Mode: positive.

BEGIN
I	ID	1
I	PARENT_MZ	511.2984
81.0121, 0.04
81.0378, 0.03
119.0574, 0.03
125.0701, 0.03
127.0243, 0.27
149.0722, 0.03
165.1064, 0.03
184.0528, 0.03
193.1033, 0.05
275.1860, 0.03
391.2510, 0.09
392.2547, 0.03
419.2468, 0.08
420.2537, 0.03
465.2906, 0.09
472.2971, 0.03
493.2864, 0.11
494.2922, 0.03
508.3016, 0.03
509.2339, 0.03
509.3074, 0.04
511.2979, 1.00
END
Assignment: Mass differences fit H2O to 493.2864, CH2O2 to 465.2906. No confident formula. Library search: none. It comes off at 220 s.

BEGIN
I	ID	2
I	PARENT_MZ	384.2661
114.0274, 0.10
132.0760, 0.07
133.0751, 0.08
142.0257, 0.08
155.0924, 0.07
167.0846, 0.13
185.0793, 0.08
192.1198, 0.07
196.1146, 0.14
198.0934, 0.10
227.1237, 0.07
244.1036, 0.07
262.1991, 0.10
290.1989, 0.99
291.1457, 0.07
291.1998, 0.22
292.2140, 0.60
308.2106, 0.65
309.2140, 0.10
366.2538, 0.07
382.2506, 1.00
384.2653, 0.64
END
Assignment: Formula candidates: C23H34N3O2+ (score 0.54, explains 54%). If right, neutral C23H33N3O2, [M+H]+. Assuming C23H34N3O2+: fragment formulas: 366.2538 C23H32N3O+, 308.2106 C20H26N3+, 167.0846 C13H11+, 133.0751 C8H9N2+, 132.0760 C4H10N3O2+. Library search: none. It comes off at 204 s.

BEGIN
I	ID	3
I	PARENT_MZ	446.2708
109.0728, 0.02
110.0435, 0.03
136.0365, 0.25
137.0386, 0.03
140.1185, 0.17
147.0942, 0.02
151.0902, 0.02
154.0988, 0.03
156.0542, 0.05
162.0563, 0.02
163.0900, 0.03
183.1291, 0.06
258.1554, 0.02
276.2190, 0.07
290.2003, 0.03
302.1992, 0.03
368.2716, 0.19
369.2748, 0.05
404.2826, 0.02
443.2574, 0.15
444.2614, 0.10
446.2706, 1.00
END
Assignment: No confident formula. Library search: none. It comes off at 214 s.

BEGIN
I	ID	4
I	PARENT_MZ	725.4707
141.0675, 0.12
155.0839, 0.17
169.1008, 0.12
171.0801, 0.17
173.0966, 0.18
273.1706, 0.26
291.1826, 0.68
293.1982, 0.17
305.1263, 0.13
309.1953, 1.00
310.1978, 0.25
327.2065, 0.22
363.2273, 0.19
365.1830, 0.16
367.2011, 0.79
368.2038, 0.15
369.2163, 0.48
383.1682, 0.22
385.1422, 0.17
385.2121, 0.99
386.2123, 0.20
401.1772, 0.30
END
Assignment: By mass alone: 169.1008 C13H13+. No confident formula. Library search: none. It comes off at 206 s.

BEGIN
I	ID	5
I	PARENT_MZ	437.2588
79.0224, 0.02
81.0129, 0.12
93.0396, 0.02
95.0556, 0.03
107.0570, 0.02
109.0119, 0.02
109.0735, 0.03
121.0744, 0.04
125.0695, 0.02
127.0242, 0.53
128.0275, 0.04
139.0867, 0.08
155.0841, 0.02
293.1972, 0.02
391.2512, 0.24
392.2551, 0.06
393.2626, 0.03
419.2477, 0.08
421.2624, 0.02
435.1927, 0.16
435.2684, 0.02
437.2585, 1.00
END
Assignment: Mass differences fit H2O to 419.2477, CH2O2 to 391.2512. By mass alone: 139.0867 C7H11N2O+. No confident formula. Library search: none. It comes off at 225 s.

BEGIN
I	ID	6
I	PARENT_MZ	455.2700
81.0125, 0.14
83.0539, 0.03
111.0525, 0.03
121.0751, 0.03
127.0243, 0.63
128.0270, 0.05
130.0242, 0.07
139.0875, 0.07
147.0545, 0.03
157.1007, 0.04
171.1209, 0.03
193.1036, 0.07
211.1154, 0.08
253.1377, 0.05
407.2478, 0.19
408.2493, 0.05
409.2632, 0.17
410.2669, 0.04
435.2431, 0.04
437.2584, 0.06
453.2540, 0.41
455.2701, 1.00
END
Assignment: Mass differences fit CH2O2 to 409.2632. By mass alone: 157.1007 C12H13+, 139.0875 C7H11N2O+. Formula candidates: C22H39N4O4S+ (score 0.25, explains 84%). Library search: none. It comes off at 210 s.

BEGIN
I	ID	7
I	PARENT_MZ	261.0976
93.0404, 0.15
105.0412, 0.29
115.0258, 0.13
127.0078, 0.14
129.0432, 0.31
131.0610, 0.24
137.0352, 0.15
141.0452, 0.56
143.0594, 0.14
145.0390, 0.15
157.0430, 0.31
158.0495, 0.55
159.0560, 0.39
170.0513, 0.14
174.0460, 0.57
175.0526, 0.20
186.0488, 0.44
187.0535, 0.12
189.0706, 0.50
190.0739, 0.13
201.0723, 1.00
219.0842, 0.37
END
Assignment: By mass alone: 141.0452 C9H5N2+. No confident formula. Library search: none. It comes off at 214 s.

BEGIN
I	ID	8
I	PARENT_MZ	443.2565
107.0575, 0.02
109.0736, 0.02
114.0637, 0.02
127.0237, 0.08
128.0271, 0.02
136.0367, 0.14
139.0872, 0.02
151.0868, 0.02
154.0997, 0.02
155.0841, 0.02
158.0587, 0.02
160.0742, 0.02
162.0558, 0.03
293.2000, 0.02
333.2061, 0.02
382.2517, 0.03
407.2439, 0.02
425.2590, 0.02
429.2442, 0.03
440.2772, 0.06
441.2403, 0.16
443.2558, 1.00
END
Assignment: By mass alone: 151.0868 C8H11N2O+, 139.0872 C7H11N2O+. No confident formula. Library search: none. It comes off at 216 s.

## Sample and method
Species: Amanita constricta
Instrument: impact HD
Study design: Wild mushroom fruiting bodies collected at a regional mushroom festival were profiled by untargeted LC-MS/MS to catalogue their metabolites. Samples are many different species with no treatment groups; blanks and QC runs are included.
Sample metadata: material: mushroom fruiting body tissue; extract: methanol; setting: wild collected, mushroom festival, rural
Dataset: Mount Pisgah Mushrooms 2019 Samples
Tags: Mushrooms, Mount Pisgah
